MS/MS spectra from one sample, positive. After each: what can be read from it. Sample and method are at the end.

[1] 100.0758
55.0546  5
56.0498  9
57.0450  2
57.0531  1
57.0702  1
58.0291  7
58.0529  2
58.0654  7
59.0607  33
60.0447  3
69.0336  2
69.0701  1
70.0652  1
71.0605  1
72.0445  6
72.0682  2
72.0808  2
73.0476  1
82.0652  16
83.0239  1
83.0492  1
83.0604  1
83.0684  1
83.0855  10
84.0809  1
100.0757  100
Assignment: The ion is C5H10NO+. Confidence 0.99. RT = 12.0 min.
Peak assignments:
- 100.0757 = precursor
- 82.0652 = C5H8N+ (loss of H2O)
- 72.0808 = C4H10N+ (loss of CO)
- 72.0445 = C3H6NO+ (loss of C2H4)
- 69.0336 = C4H5O+ (loss of CH5N)
- 60.0447 = C2H6NO+ (loss of C3H4)
- 58.0654 = C3H8N+ (loss of C2H2O)
- 58.0291 = C2H4NO+ (loss of C3H6)
- 56.0498 = C3H6N+ (loss of C2H4O)
- 55.0546 = C4H7+ (loss of CH3NO)

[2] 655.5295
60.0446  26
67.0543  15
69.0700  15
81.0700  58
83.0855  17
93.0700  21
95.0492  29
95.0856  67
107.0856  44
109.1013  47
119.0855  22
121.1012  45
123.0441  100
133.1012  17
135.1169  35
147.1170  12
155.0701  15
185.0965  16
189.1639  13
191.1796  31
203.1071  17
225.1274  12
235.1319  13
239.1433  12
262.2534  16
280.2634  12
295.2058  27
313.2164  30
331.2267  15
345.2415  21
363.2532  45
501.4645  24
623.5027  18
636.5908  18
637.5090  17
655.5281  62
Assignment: Neutral losses: CH4O to 623.5027. Small ions: 155.0701 C8H11O3+, 147.1170 C11H15+, 135.1169 C10H15+, 133.1012 C10H13+, 123.0441 C7H7O2+, 121.1012 C9H13+, 119.0855 C9H11+, 109.1013 C8H13+, 107.0856 C8H11+, 95.0856 C7H11+, 95.0492 C6H7O+, 93.0700 C7H9+, 83.0855 C6H11+, 81.0700 C6H9+, 69.0700 C5H9+, 67.0543 C5H7+, 60.0446 C2H6NO+. RT = 11.8 min

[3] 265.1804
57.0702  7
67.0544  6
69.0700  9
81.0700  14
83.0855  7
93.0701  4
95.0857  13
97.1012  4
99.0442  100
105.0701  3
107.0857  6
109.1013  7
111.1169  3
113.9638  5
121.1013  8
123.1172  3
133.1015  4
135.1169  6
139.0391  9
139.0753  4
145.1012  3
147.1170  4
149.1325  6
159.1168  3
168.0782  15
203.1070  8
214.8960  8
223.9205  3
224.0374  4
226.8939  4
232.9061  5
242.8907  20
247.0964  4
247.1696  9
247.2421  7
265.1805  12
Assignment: Ion formula probably C16H25O3+. Confidence 0.78. RT = 12.5 min.
Peak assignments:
- 265.1805 = precursor
- 247.1696 = C16H23O2+ (loss of H2O)
- 203.1070 = C13H15O2+ (loss of C3H10O)
- 168.0782 = C9H12O3+•
- 149.1325 = C11H17+
- 147.1170 = C11H15+
- 139.0391 = C7H7O3+
- 135.1169 = C10H15+
- 121.1013 = C9H13+
- 109.1013 = C8H13+
- 107.0857 = C8H11+
- 99.0442 = C5H7O2+
- 97.1012 = C7H13+
- 95.0857 = C7H11+
- 93.0701 = C7H9+
- 83.0855 = C6H11+
- 81.0700 = C6H9+
- 69.0700 = C5H9+
- 67.0544 = C5H7+
- 57.0702 = C4H9+

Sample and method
Source: Alternaria
Instrument: Q Exactive
Preparation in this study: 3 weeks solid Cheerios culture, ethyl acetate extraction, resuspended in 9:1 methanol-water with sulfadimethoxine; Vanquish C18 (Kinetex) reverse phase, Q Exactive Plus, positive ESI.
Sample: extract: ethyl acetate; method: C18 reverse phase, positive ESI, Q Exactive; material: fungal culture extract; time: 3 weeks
Project: Chemical and Genetic Fungal Diversity
